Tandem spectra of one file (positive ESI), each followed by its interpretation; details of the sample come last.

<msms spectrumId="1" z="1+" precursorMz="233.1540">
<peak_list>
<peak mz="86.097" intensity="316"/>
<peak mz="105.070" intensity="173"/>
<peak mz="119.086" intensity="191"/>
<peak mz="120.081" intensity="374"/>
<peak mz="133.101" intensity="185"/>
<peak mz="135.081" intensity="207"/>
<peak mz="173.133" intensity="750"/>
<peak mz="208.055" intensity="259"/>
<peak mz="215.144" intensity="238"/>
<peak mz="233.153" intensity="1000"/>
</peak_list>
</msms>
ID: Neutral losses: H2O to 215.144, C2H4O2 to 173.133. Fragments with one fitting formula: 173.133 C13H17+, 135.081 C9H11O+, 133.101 C10H13+, 119.086 C9H11+, 105.070 C8H9+, 86.097 C5H12N+. Possible markers: 86.097 (leucine or isoleucine immonium). No formula scored well. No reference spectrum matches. Eluted at 2.3 min.

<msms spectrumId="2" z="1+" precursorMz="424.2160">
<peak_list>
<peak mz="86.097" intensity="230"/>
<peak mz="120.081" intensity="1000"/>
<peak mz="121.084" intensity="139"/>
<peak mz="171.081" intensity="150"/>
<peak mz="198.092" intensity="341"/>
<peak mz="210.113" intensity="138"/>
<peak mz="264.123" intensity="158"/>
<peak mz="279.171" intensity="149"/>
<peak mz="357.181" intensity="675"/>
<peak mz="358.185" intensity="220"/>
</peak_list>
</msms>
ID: Tentative composition C17H31N5NaO6+. A better scan would help confirm this. (p = 0.68). Eluted at 2.4 min.
Annotated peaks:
  86.097 C5H12N+
  120.081 C8H10N+
  171.081 C12H11O+
  198.092 C13H12NO+
  210.113 C11H16NO3+
  264.123 C14H18NO4+
  279.171 C15H23N2O3+

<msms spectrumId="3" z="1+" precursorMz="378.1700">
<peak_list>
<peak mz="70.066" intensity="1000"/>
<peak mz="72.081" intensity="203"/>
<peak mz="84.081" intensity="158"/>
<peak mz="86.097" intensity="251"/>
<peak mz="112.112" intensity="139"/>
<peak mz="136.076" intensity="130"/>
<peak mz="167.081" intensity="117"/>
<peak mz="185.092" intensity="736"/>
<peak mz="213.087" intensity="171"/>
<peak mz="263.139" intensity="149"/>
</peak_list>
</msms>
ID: Fragments with one fitting formula: 136.076 C8H10NO+, 112.112 C7H14N+, 86.097 C5H12N+, 84.081 C5H10N+, 72.081 C4H10N+, 70.066 C4H8N+. Possible markers: 86.097 (leucine or isoleucine immonium), 84.081 (lysine or pipecolate immonium), 70.066 (proline immonium). No formula scored well. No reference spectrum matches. Eluted at 2.4 min.

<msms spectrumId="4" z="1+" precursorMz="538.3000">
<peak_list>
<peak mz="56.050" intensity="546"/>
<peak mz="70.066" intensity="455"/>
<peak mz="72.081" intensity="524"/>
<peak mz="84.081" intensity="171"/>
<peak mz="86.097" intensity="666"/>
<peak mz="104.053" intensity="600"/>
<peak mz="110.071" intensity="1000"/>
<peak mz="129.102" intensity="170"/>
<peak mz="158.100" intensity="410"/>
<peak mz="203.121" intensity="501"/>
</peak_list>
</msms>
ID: Fragments with one fitting formula: 129.102 C6H13N2O+, 110.071 C5H8N3+, 86.097 C5H12N+, 84.081 C5H10N+, 72.081 C4H10N+, 70.066 C4H8N+, 56.050 C3H6N+. Possible markers: 110.071 (histidine immonium), 86.097 (leucine or isoleucine immonium), 84.081 (lysine or pipecolate immonium). No formula scored well. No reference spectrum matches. Eluted at 2.5 min.

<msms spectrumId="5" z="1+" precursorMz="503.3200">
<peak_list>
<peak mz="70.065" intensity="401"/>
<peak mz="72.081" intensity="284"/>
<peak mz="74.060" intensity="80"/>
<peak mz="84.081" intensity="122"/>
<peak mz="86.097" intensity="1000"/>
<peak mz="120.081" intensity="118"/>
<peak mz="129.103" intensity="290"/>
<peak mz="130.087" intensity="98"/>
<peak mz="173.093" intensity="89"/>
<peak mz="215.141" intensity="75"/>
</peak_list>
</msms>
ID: C22H43N6O7+; most likely C22H42N6O7 as [M+H]+. No structure assigned. (p = 0.80). Eluted at 2.5 min.
Annotated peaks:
  70.065 C4H8N+
  72.081 C4H10N+
  74.060 C3H8NO+
  84.081 C5H10N+
  86.097 C5H12N+
  120.081 C8H10N+
  129.103 C6H13N2O+
  130.087 C6H12NO2+
  173.093 C7H13N2O3+

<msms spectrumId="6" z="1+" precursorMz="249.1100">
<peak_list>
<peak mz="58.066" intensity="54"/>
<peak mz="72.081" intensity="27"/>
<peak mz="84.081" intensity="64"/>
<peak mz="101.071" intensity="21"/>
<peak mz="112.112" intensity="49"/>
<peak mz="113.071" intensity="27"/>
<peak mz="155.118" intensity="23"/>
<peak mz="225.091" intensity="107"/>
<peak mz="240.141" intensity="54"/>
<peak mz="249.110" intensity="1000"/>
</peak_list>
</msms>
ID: Fragments with one fitting formula: 155.118 C8H15N2O+, 113.071 C5H9N2O+, 112.112 C7H14N+, 101.071 C4H9N2O+, 84.081 C5H10N+, 72.081 C4H10N+, 58.066 C3H8N+. Possible markers: 84.081 (lysine or pipecolate immonium). No formula scored well. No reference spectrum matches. Eluted at 2.5 min.

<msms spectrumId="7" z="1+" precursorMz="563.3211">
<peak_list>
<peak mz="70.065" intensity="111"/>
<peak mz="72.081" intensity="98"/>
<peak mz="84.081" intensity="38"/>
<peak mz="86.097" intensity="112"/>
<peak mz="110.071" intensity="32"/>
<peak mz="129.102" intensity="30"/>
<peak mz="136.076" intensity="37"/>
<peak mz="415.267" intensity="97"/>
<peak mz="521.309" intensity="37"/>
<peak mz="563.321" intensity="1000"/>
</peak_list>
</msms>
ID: C30H44N4NaO5+; most likely C30H44N4O5 as [M+Na]+. No structure assigned. Another ion of the same compound would help confirm this. (p = 0.80). Eluted at 2.5 min.
Annotated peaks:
  70.065 C4H8N+
  72.081 C4H10N+
  84.081 C5H10N+
  86.097 C5H12N+
  110.071 C5H8N3+
  129.102 C6H13N2O+
  136.076 C8H10NO+
  415.267 C21H36N4NaO3+
  521.309 C28H42N4NaO4+ (loss of C2H2O)
  563.321 C30H44N4NaO5+ (precursor)

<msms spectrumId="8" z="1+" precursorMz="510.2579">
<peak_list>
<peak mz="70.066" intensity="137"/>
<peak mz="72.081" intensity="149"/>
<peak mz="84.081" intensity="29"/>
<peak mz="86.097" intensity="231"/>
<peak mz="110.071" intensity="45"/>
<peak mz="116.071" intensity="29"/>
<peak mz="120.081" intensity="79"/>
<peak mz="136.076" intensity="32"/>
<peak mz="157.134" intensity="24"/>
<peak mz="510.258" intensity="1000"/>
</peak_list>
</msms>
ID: C26H37N3NaO6+; most likely C26H37N3O6 as [M+Na]+. No structure assigned. Another ion of the same compound would help confirm this. (p = 0.86). Eluted at 2.6 min.
Annotated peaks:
  70.066 C4H8N+
  72.081 C4H10N+
  84.081 C5H10N+
  86.097 C5H12N+
  110.071 C5H8N3+
  116.071 C5H10NO2+
  120.081 C8H10N+
  136.076 C8H10NO+
  157.134 C8H17N2O+
  510.258 C26H37N3NaO6+ (precursor)

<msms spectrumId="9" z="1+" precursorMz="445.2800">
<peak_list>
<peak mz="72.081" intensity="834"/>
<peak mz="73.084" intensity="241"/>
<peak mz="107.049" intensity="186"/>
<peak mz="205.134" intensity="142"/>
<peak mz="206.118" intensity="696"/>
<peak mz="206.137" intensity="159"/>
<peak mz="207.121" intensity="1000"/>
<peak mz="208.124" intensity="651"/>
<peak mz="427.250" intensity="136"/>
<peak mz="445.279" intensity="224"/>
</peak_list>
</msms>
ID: Fragments with one fitting formula: 107.049 C7H7O+, 72.081 C4H10N+. Candidate ion formulas, none certain: C24H37N4O4+ (score 0.16, explains 78%). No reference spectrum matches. Eluted at 2.7 min.

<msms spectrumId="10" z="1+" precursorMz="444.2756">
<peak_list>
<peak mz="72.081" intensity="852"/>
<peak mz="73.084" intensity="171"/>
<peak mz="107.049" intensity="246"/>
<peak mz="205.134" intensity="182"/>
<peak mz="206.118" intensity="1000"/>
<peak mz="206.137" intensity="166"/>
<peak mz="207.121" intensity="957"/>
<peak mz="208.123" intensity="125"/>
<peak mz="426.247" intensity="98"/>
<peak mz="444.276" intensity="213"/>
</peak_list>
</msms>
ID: Fragments with one fitting formula: 72.081 C4H10N+. No formula scored well. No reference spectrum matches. Eluted at 2.7 min.

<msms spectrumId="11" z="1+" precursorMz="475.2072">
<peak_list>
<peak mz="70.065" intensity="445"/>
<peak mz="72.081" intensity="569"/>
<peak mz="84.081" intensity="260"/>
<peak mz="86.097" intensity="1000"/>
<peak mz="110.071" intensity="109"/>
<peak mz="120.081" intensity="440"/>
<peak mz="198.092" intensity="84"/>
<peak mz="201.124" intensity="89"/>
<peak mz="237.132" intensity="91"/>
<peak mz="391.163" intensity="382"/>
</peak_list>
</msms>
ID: Fragments with one fitting formula: 120.081 C8H10N+, 110.071 C5H8N3+, 86.097 C5H12N+, 84.081 C5H10N+, 72.081 C4H10N+, 70.065 C4H8N+. Possible markers: 120.081 (phenylalanine immonium), 86.097 (leucine or isoleucine immonium), 84.081 (lysine or pipecolate immonium). No formula scored well. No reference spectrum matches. Eluted at 2.8 min.

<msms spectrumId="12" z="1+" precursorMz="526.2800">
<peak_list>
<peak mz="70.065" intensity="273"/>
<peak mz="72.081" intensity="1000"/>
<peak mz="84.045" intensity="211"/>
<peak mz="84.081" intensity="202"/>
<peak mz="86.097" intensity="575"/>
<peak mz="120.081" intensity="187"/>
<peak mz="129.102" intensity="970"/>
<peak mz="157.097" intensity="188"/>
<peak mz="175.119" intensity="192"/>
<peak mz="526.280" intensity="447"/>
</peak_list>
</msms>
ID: Fragments with one fitting formula: 157.097 C7H13N2O2+, 129.102 C6H13N2O+, 120.081 C8H10N+, 86.097 C5H12N+, 84.081 C5H10N+, 84.045 C4H6NO+, 72.081 C4H10N+, 70.065 C4H8N+. Possible markers: 120.081 (phenylalanine immonium), 86.097 (leucine or isoleucine immonium), 84.081 (lysine or pipecolate immonium). No formula scored well. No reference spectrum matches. Eluted at 2.9 min.

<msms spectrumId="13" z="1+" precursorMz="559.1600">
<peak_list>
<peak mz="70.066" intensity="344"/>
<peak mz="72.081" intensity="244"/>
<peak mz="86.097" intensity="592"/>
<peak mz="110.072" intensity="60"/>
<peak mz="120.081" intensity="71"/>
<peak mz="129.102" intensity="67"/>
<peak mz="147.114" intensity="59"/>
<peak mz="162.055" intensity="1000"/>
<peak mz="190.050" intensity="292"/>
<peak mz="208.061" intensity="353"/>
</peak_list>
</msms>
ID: Fragments with one fitting formula: 129.102 C6H13N2O+, 120.081 C8H10N+, 86.097 C5H12N+, 72.081 C4H10N+, 70.066 C4H8N+. Possible markers: 86.097 (leucine or isoleucine immonium), 70.066 (proline immonium). No formula scored well. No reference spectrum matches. Eluted at 2.9 min.

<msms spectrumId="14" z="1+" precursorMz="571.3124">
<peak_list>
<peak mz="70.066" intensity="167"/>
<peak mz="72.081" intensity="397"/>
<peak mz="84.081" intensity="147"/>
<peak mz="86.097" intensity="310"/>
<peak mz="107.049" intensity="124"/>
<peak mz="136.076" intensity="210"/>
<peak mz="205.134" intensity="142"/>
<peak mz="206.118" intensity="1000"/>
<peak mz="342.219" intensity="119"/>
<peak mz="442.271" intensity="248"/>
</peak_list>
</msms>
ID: Neutral losses: C5H7NO3 to 442.271. Fragments with one fitting formula: 136.076 C8H10NO+, 107.049 C7H7O+, 86.097 C5H12N+, 84.081 C5H10N+, 72.081 C4H10N+, 70.066 C4H8N+. Possible markers: 136.076 (tyrosine immonium), 86.097 (leucine or isoleucine immonium), 70.066 (proline immonium). Candidate ion formulas, none certain: C30H43N4O7+ (score 0.08, explains 100%). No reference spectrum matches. Eluted at 2.9 min.

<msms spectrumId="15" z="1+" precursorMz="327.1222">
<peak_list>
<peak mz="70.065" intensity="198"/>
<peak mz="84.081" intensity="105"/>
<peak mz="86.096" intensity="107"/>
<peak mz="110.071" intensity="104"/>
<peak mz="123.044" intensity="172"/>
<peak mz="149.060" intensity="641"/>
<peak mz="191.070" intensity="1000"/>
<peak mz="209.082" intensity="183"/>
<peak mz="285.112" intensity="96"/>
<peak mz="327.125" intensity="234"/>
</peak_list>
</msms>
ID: Fragments with one fitting formula: 110.071 C5H8N3+, 86.096 C5H12N+, 84.081 C5H10N+, 70.065 C4H8N+. Possible markers: 70.065 (proline immonium). No formula scored well. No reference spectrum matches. Eluted at 3.0 min.

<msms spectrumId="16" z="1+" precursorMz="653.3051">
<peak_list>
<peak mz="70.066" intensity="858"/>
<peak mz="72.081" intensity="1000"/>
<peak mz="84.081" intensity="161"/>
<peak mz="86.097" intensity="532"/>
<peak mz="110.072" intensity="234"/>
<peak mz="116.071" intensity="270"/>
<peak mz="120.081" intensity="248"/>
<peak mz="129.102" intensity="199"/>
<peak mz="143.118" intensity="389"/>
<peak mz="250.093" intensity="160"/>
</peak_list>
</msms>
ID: Tentative composition C28H45N8O8S+. Another ion of the same compound would help confirm this. (p = 0.52). Eluted at 3.0 min.
Annotated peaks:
  70.066 C4H8N+
  72.081 C4H10N+
  84.081 C5H10N+
  86.097 C5H12N+
  110.072 C5H8N3+
  116.071 C5H10NO2+
  120.081 C8H10N+
  129.102 C6H13N2O+
  143.118 C7H15N2O+

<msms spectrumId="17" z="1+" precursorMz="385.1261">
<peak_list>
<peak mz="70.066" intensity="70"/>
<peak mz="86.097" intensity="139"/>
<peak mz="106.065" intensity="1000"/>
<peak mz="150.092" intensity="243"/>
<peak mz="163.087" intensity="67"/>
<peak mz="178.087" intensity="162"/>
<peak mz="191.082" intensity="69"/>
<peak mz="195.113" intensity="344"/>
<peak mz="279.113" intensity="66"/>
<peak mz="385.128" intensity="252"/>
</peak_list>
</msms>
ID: Fragments with one fitting formula: 150.092 C9H12NO+, 106.065 C7H8N+, 86.097 C5H12N+, 70.066 C4H8N+. No formula scored well. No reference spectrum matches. Eluted at 3.1 min.

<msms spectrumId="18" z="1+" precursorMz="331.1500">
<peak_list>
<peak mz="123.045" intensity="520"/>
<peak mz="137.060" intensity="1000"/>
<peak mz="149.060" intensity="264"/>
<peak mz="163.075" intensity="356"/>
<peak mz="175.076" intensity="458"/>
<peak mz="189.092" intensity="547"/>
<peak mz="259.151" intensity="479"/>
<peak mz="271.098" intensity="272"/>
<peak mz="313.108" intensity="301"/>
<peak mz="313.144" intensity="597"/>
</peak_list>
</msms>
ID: Fragments with one fitting formula: 123.045 C7H7O2+. No formula scored well. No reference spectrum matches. Eluted at 3.1 min.

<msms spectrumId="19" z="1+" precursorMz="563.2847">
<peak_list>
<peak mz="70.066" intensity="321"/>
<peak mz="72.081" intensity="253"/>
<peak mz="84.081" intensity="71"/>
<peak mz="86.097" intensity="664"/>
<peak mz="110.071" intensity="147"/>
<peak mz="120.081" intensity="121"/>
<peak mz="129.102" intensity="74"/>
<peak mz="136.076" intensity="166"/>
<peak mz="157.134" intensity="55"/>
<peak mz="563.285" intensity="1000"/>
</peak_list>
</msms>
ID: Fragments with one fitting formula: 157.134 C8H17N2O+, 136.076 C8H10NO+, 120.081 C8H10N+, 110.071 C5H8N3+, 86.097 C5H12N+, 84.081 C5H10N+, 72.081 C4H10N+, 70.066 C4H8N+. Possible markers: 136.076 (tyrosine immonium), 120.081 (phenylalanine immonium), 110.071 (histidine immonium). No formula scored well. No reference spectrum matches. Eluted at 3.2 min.

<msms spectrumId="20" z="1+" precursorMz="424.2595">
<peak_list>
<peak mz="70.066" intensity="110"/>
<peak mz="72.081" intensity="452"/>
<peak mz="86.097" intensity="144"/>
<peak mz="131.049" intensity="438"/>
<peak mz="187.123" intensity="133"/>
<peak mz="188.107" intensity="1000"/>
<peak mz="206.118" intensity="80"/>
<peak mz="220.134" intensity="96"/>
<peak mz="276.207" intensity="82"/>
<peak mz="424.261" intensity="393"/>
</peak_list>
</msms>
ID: C25H34N3O3+; most likely C25H33N3O3 as [M+H]+. No structure assigned. (p = 0.78). Eluted at 3.4 min.
Annotated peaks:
  70.066 C4H8N+
  72.081 C4H10N+
  86.097 C5H12N+
  131.049 C9H7O+
  187.123 C12H15N2+
  188.107 C12H14NO+
  206.118 C12H16NO2+
  220.134 C13H18NO2+
  276.207 C16H26N3O+
  424.261 C25H34N3O3+ (precursor)

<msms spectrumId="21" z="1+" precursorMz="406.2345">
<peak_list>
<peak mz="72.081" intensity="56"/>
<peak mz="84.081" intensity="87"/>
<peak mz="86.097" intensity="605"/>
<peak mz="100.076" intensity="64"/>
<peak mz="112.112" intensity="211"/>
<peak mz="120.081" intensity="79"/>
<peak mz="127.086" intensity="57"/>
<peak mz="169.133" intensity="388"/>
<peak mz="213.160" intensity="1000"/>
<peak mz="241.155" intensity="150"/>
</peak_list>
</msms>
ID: C21H32N3O5+; most likely C21H31N3O5 as [M+H]+. No structure assigned. A better scan would help confirm this. (p = 0.87). Eluted at 3.5 min.
Annotated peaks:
  72.081 C4H10N+
  84.081 C5H10N+
  86.097 C5H12N+
  100.076 C5H10NO+
  112.112 C7H14N+
  120.081 C8H10N+
  127.086 C6H11N2O+
  169.133 C9H17N2O+
  213.160 C11H21N2O2+
  241.155 C12H21N2O3+

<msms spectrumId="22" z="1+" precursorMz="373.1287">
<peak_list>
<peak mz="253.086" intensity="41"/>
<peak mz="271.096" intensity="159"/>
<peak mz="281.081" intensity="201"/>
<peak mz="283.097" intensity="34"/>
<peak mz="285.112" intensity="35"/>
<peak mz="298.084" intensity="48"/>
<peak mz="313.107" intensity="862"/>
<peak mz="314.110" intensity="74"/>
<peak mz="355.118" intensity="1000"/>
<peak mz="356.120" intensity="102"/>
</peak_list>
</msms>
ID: C20H21O7+; most likely C20H20O7 as [M+H]+. No structure assigned. (p = 0.88). Eluted at 3.6 min.
Annotated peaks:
  253.086 C16H13O3+
  271.096 C16H15O4+
  281.081 C17H13O4+ (loss of C3H8O3)
  313.107 C18H17O5+ (loss of C2H4O2)
  355.118 C20H19O6+ (loss of H2O)

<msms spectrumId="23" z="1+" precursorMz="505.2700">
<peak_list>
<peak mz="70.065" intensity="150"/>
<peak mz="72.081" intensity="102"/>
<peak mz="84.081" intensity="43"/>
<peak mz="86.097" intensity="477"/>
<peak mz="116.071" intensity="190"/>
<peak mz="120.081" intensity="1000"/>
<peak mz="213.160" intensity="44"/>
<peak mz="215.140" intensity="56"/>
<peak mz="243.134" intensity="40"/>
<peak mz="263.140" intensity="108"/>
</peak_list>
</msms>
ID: Candidate ion formulas, none certain: C30H37N2O5+ (score 0.56, explains 84%). If right, neutral C30H36N2O5, [M+H]+. Assuming C30H37N2O5+: peaks explained: 263.140 C14H19N2O3+, 243.134 C11H19N2O4+, 215.140 C10H19N2O3+, 213.160 C11H21N2O2+, 120.081 C8H10N+, 116.071 C5H10NO2+, 86.097 C5H12N+, 84.081 C5H10N+, 72.081 C4H10N+, 70.065 C4H8N+. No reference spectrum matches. Eluted at 3.6 min.

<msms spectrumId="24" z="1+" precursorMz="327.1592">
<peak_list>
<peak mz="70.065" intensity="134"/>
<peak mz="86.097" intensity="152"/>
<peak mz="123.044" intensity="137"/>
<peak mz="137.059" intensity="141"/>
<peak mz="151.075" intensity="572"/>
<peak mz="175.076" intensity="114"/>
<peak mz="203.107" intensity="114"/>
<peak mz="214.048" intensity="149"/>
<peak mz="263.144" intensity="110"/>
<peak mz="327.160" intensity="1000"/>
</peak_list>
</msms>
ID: Neutral losses: CH2O2 + H2O to 263.144. Fragments with one fitting formula: 86.097 C5H12N+, 70.065 C4H8N+. Possible markers: 86.097 (leucine or isoleucine immonium), 70.065 (proline immonium). No formula scored well. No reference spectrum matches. Eluted at 3.7 min.

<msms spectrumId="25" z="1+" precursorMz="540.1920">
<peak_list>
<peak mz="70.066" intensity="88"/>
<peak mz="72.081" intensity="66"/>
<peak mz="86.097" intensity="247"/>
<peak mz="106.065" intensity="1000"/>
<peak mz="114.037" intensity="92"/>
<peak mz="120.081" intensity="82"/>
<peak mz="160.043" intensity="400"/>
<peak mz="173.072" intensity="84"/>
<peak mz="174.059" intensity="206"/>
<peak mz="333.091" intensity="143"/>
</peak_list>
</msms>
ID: Tentative composition C26H30N5O6S+. (p = 0.54). Eluted at 4.0 min.
Ranked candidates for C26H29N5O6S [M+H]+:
  0.06 CC1(C)SC2C(NC(=O)C(NC(=O)CN=C(N)C(O)c3ccccc3)c3ccccc3)C(=O)N2C1C(=O)O
  0.04 CC1(C)SC2C(NC(=O)C(NC(=O)C(N)c3ccccc3)c3ccccc3)C(=O)N2C1C(=O)NCC(=O)O (in silico)
  0.90 not listed
Annotated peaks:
  70.066 C4H8N+
  72.081 C4H10N+
  86.097 C5H12N+
  106.065 C7H8N+
  114.037 C5H8NS+
  120.081 C8H10N+
  160.043 C6H10NO2S+
  173.072 C10H9N2O+
  174.059 C7H12NO2S+

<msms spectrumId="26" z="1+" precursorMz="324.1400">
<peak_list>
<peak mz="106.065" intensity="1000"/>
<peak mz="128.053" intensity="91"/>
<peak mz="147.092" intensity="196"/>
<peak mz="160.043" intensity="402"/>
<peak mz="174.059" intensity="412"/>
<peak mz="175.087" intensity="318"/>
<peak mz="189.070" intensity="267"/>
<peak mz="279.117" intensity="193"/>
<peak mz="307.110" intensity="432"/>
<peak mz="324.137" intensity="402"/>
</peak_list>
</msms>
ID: Fragments with one fitting formula: 106.065 C7H8N+. No formula scored well. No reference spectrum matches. Eluted at 4.0 min.

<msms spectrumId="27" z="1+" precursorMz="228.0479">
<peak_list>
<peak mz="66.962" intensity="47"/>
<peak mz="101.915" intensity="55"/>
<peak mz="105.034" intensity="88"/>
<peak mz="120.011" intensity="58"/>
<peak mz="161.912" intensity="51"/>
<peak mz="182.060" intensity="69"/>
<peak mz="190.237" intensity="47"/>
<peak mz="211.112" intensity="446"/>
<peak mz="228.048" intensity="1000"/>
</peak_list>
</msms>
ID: Tentative composition C13H10NOS+. A better scan would help confirm this. Eluted at 4.0 min.

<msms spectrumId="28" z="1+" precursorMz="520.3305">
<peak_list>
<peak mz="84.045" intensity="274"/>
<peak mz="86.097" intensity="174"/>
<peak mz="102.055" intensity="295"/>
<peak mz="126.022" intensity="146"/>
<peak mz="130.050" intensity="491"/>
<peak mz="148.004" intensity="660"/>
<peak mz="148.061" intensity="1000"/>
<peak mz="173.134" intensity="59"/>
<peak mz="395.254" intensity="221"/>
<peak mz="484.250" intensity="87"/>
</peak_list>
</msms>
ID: Fragments with one fitting formula: 130.050 C5H8NO3+, 102.055 C4H8NO2+, 86.097 C5H12N+, 84.045 C4H6NO+. Possible markers: 86.097 (leucine or isoleucine immonium), 84.045 (glutamate or glutamine fragment). No formula scored well. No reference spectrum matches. Eluted at 4.1 min.

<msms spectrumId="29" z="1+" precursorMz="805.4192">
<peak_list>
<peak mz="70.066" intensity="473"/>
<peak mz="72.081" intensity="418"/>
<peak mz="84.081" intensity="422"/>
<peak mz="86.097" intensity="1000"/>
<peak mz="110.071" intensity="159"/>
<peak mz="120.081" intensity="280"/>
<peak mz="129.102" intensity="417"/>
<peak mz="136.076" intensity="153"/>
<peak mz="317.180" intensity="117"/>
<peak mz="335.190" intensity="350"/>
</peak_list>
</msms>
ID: Fragments with one fitting formula: 136.076 C8H10NO+, 129.102 C6H13N2O+, 120.081 C8H10N+, 110.071 C5H8N3+, 86.097 C5H12N+, 84.081 C5H10N+, 72.081 C4H10N+, 70.066 C4H8N+. Possible markers: 136.076 (tyrosine immonium), 120.081 (phenylalanine immonium), 110.071 (histidine immonium). No formula scored well. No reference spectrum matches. Eluted at 4.9 min.

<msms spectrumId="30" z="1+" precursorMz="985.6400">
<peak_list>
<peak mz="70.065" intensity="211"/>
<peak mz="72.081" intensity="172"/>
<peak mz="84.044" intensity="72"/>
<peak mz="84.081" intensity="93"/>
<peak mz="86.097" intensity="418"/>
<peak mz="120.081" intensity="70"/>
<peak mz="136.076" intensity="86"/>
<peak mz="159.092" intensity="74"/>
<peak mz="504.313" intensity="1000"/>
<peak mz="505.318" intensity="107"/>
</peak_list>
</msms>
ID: Tentative composition C54H94N2NaO8S2+. Another ion of the same compound would help confirm this. (p = 0.70). Eluted at 5.1 min.
Annotated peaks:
  70.065 C4H8N+
  72.081 C4H10N+
  84.044 C4H6NO+
  84.081 C5H10N+
  86.097 C5H12N+
  120.081 C8H10N+
  136.076 C8H10NO+
  159.092 C10H11N2+

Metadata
Organism: Mus musculus
Instrument: Q Exactive
Extract: methanol-water (1:1)
Method: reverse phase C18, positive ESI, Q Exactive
Dataset: ABX 3D Mouse Plates 1-16
Accession: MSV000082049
